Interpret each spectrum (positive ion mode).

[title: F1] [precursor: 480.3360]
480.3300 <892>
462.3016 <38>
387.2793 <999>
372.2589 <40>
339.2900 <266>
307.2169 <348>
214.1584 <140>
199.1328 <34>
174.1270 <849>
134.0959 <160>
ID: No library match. No confident formula. Low-mass fragments fit 174.1270 C12H16N+, 134.0959 C9H12N+. Elutes at 143 s.

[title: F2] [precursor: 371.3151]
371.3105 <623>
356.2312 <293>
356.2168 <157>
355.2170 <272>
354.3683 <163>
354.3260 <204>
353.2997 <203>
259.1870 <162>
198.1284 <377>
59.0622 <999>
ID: Ion formula C22H43O4+; adduct and structure open. A better scan would help confirm this. Elutes at 162 s.

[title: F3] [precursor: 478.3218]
478.3196 <999> precursor
422.2648 <26>
385.2623 <34> C27H33N2+ (C6H7N lost)
337.2725 <63>
305.1999 <154> C21H25N2+ (C12H15N lost)
290.1829 <16>
265.1704 <37> C18H21N2+
214.1585 <140> C15H20N+
174.1255 <18>
88.1119 <15> C5H14N+
ID: Best ion formula, uncertain: C33H40N3+. (p = 0.54). Elutes at 124 s.

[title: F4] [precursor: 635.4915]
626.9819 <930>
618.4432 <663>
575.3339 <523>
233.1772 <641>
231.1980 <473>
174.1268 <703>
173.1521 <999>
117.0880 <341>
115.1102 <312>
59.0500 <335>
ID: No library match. No confident formula. Low-mass fragments fit 59.0500 C3H7O+. Elutes at 238 s.

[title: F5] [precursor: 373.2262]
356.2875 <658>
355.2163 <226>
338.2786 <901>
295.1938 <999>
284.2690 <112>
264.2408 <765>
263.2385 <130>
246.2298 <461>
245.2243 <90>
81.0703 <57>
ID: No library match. No confident formula. Mass differences fit H2O to 355.2163. Low-mass fragments fit 81.0703 C6H9+. Elutes at 135 s.

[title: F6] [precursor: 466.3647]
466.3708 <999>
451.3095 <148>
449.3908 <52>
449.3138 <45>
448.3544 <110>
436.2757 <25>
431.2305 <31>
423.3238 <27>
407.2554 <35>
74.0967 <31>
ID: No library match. No confident formula. Mass differences fit H2O to 448.3544. Low-mass fragments fit 74.0967 C4H12N+. Elutes at 236 s.

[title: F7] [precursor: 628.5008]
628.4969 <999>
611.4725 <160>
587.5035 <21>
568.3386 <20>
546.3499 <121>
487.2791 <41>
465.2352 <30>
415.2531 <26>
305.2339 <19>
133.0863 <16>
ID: [M+NH4]+ of C32H66O10; a weak lead is CCCCCCCCCCCCCCOCCOCCOCCOCCOCCOCCOCCOCCOCCO or something close to it. Elutes at 146 s.

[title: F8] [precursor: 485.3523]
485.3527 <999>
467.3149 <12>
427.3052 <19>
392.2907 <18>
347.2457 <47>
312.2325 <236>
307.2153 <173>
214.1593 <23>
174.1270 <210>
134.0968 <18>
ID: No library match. No confident formula. Low-mass fragments fit 174.1270 C12H16N+, 134.0968 C9H12N+. Elutes at 121 s.

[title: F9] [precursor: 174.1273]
174.1260 <999> precursor
159.1024 <86>
158.0960 <176> C11H12N+ (CH4 lost)
145.0877 <78> C10H11N+•
144.0790 <234>
132.0794 <161> C9H10N+ (C3H6 lost)
130.0657 <107> C9H8N+ (C3H8 lost)
118.0640 <65> C8H8N+ (C4H8 lost)
117.0565 <85> C8H7N+•
91.0530 <38> C7H7+ (C5H9N lost)
ID: Best ion formula, uncertain: C12H16N+. May be an in-source fragment. (p = 0.52). Elutes at 164 s.

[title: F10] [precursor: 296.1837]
279.1589 <222> C16H23O4+ (NH3 lost)
205.0849 <173>
149.0223 <999> C8H5O3+ (C8H21NO lost)
121.0284 <30>
ID: Likely Dibutyl phthalate, CCCCOC(=O)c1ccccc1C(=O)OCCCC or a close isomer (C16H22O4, [M+NH4]+). Class: Benzene and substituted derivatives. (p = 0.90). Elutes at 157 s.
Possible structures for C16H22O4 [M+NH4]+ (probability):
  Dibutyl phthalate, CCCCOC(=O)c1ccccc1C(=O)OCCCC (0.45)
  Diisobutyl phthalate, CC(C)COC(=O)c1ccccc1C(=O)OCC(C)C (0.03)
  other (0.52)

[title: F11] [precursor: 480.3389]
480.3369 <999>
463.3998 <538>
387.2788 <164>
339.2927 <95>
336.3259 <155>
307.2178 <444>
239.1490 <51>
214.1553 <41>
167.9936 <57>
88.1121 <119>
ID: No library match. No confident formula. Low-mass fragments fit 88.1121 C5H14N+. Elutes at 216 s.

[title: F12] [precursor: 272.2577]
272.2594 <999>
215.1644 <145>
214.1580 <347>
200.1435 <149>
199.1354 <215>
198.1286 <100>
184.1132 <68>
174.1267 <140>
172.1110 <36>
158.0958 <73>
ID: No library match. No confident formula. Elutes at 98 s.

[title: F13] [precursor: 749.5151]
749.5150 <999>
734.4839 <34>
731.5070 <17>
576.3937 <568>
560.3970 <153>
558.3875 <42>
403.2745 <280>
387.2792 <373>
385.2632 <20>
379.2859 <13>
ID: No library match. Ranked ion formulas (unconfirmed): C45H69N2O7+ 0.11. Elutes at 176 s.

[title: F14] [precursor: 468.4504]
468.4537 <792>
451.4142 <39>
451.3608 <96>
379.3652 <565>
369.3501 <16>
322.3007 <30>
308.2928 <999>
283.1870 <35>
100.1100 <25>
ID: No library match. Ranked ion formulas (unconfirmed): C28H58N3O2+ 0.11. Elutes at 168 s.

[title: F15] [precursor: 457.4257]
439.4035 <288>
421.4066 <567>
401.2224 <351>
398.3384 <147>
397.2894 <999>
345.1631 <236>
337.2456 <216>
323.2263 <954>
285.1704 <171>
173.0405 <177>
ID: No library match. No confident formula. Elutes at 224 s.

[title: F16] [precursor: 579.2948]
579.2938 <276> precursor
521.3795 <46>
521.3517 <26>
348.2510 <12>
347.2551 <26>
301.1405 <999> C16H22NaO4+
269.1376 <12>
174.1268 <42>
ID: Best ion formula, uncertain: C32H44NaO8+. A better scan would help confirm this. (p = 0.90). Elutes at 175 s.

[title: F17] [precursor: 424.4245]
424.4258 <999> precursor
407.3243 <45>
407.2798 <45>
353.3614 <35>
353.3419 <55>
335.3454 <27>
323.2404 <40>
308.2945 <324> C20H38NO+ (C6H16N2 lost)
239.1455 <35>
237.1523 <49>
ID: Best ion formula, uncertain: C26H54N3O+. A better scan would help confirm this. (p = 0.53). Elutes at 180 s.

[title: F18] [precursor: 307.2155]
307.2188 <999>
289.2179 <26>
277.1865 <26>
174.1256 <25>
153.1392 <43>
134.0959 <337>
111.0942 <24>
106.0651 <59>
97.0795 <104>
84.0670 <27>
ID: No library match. No confident formula. Low-mass fragments fit 153.1392 C9H17N2+, 134.0959 C9H12N+, 106.0651 C7H8N+. Elutes at 142 s.

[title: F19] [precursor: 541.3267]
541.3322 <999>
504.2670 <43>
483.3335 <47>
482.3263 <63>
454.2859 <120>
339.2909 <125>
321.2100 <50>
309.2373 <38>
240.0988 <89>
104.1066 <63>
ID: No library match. No confident formula. Low-mass fragments fit 104.1066 C5H14NO+. Possible markers: 104.1066 (choline). Elutes at 102 s.

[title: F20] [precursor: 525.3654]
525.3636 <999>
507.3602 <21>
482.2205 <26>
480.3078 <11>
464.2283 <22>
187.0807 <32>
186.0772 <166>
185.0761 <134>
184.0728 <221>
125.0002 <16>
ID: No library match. Ranked ion formulas (unconfirmed): C25H54N2O7P+ 0.09. Elutes at 102 s.

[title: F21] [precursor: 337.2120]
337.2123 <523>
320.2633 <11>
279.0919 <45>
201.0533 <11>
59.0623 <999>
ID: Best ion formula, uncertain: C18H29N2O4+. Much of the strong signal is not assigned to this ion. Elutes at 213 s.

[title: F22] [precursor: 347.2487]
347.2485 <999> precursor
332.2186 <27>
330.2737 <109>
312.2623 <95>
238.2262 <59>
220.2137 <29>
214.1619 <33>
174.1270 <394> C12H16N+ (C12H15N lost)
158.0958 <72> C11H12N+ (C13H19N lost)
132.0784 <25>
ID: Best ion formula, uncertain: C24H31N2+. (p = 0.86). Elutes at 124 s.

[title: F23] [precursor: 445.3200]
445.3216 <999> precursor
430.2946 <71>
387.2815 <664> C27H35N2+ (C3H6O lost)
372.2560 <39>
371.2488 <20>
357.2356 <30>
272.2011 <872> C18H26NO+ (C12H15N lost)
214.1575 <198> C15H20N+
199.1361 <65>
174.1277 <99> C12H16N+
ID: Best ion formula, uncertain: C30H41N2O+. A better scan would help confirm this. (p = 0.71). Elutes at 101 s.

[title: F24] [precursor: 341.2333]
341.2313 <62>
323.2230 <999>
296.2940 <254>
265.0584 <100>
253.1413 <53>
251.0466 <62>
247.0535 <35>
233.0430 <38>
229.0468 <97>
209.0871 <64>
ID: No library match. Ranked ion formulas (unconfirmed): C19H33O5+ 0.59; C20H29N4O+ 0.23. The first would be C19H32O5 as [M+H]+. If C19H33O5+: main product ions: 323.2230 C19H31O4+, 253.1413 C14H21O4+. Mass differences fit H2O to 323.2230. Elutes at 192 s.

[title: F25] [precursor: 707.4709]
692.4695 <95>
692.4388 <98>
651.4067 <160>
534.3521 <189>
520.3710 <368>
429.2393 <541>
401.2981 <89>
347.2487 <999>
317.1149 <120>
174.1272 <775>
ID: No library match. No confident formula. Mass differences fit C4H8 to 651.4067. Low-mass fragments fit 174.1272 C12H16N+. Elutes at 239 s.

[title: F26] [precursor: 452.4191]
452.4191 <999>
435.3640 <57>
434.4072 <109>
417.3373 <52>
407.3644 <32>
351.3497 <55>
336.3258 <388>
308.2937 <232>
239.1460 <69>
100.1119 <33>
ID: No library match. Ranked ion formulas (unconfirmed): C27H54N3O2+ 0.12. Mass differences fit H2O to 434.4072. Low-mass fragments fit 100.1119 C6H14N+. Elutes at 175 s.

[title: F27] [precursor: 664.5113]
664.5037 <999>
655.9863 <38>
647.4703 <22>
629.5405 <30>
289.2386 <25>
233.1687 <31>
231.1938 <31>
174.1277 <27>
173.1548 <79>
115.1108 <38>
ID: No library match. No confident formula. Low-mass fragments fit 174.1277 C12H16N+. Elutes at 249 s.

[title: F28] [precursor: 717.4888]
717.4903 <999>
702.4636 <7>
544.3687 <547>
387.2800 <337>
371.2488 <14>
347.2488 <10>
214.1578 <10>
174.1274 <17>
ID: Best ion formula, uncertain: C38H71NO9P+. What was isolated is the M+1 isotope of that ion. (p = 0.53). Elutes at 209 s.

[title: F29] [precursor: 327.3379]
327.3376 <751> precursor
310.3092 <286> C20H40NO+ (NH3 lost)
282.2777 <999> C18H36NO+ (C2H7N lost)
251.0464 <47>
251.0048 <78>
194.1424 <57>
174.9900 <84>
174.1234 <42>
152.0629 <62>
98.9837 <87>
ID: Likely formula C20H42N2O ([M+H]+, ion C20H43N2O+). (p = 0.74). Elutes at 155 s.

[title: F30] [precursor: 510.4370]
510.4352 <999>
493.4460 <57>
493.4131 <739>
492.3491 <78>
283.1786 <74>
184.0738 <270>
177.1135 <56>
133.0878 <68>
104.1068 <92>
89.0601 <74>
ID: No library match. No confident formula. Low-mass fragments fit 104.1068 C5H14NO+, 89.0601 C4H9O2+. Elutes at 182 s.

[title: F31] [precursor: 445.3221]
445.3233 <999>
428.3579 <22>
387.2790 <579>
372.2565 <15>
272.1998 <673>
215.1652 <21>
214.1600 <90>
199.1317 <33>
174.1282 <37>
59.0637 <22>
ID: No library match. Ranked ion formulas (unconfirmed): C30H41N2O+ 0.77. The first would be C30H40N2O as [M+H]+. If C30H41N2O+: fragments: 387.2790 C27H35N2+, 272.1998 C18H26NO+, 214.1600 C15H20N+, 174.1282 C12H16N+. Elutes at 160 s.

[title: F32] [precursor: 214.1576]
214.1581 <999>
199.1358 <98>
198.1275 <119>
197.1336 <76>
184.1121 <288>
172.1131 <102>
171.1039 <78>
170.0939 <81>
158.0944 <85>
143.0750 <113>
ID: Best ion formula, uncertain: C15H20N+. This spectrum alone may not be enough to confirm it. Elutes at 190 s.

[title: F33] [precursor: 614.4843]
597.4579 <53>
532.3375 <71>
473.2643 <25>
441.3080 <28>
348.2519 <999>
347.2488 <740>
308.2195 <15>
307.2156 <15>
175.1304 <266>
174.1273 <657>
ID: Ion formula C31H68NO10+; adduct and structure open. A better scan would help confirm this. Elutes at 123 s.

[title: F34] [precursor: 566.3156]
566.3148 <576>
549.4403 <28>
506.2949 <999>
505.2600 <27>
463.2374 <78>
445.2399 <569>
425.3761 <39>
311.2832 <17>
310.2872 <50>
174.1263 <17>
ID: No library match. Ranked ion formulas (unconfirmed): C30H48NO7S+ 0.23; C26H48NO12+ 0.18. Mass differences fit C2H4O2 to 506.2949. Elutes at 181 s.

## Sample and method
Species: Aedes albopictus
Time: 11 days post-oviposition
Material: eggs
Method: QTOF positive mode
Treatment: long day photoperiod (16h light:8h dark), non-diapause
Study: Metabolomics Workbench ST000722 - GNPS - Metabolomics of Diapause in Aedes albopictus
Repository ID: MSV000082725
